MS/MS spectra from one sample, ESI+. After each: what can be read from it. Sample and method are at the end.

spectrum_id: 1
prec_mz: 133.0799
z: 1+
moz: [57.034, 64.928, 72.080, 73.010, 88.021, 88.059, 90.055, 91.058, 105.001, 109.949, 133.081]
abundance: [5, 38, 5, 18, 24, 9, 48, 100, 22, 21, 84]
Ion formula probably C4H10N3O2+. What was isolated is the M+1 isotope of that ion. RT 11.9 min.

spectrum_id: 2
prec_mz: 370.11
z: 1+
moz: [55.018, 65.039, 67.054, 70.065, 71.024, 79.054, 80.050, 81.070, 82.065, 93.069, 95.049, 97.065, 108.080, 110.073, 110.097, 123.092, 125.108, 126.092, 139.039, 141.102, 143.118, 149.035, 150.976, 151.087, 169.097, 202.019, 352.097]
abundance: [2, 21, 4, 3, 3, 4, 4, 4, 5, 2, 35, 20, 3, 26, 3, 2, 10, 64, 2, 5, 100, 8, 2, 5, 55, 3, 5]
By mass alone: 169.097 C8H13N2O2+, 143.118 C7H15N2O+, 126.092 C7H12NO+, 125.108 C7H13N2+, 97.065 C6H9O+, 95.049 C6H7O+, 65.039 C5H5+. No formula scored well. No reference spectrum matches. RT 11.9 min.

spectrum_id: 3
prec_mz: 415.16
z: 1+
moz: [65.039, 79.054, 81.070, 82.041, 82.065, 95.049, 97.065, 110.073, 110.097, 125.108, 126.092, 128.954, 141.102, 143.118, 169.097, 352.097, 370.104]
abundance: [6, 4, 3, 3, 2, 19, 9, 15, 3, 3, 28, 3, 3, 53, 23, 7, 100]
By mass alone: 169.097 C8H13N2O2+, 143.118 C7H15N2O+, 126.092 C7H12NO+, 97.065 C6H9O+, 65.039 C5H5+. No formula scored well. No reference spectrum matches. RT 11.9 min.

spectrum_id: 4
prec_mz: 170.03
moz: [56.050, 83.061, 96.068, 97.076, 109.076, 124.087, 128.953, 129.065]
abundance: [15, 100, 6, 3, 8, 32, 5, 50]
No formula scored well. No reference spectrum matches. RT 12.1 min.

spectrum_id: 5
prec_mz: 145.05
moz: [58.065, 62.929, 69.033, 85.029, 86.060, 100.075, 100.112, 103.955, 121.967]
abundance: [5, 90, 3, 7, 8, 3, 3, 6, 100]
By mass alone: 85.029 C4H5O2+. No formula scored well. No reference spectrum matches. RT 12.4 min.

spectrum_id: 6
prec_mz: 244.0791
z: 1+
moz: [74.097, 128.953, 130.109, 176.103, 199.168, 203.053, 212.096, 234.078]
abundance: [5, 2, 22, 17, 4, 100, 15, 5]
No formula scored well. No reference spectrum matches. RT 12.6 min.

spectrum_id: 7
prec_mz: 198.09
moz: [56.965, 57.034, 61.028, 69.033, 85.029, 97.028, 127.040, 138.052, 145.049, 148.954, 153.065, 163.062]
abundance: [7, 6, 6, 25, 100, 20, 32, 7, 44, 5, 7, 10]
By mass alone: 69.033 C4H5O+, 61.028 C2H5O2+, 57.034 C3H5O+. No formula scored well. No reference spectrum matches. RT 12.8 min.

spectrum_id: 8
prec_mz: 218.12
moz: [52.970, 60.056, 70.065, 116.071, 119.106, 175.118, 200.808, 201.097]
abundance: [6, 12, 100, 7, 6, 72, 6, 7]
By mass alone: 119.106 C6H15O2+, 116.071 C5H10NO2+, 70.065 C4H8N+. Possible markers: 70.065 (proline immonium). No formula scored well. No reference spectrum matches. RT 13.5 min.

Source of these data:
Organism: Homo sapiens
Mass spectrometer: Q Exactive
Study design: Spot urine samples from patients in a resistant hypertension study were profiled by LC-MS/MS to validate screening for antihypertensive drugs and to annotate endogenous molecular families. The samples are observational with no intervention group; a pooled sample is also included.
Sample metadata: material: urine; smoking: NonSmoker; extract: chloroform/methanol/water (1:3:1); method: pHILIC, Q Exactive, positive mode MS/MS; clinical group: resistant hypertension patients
Title: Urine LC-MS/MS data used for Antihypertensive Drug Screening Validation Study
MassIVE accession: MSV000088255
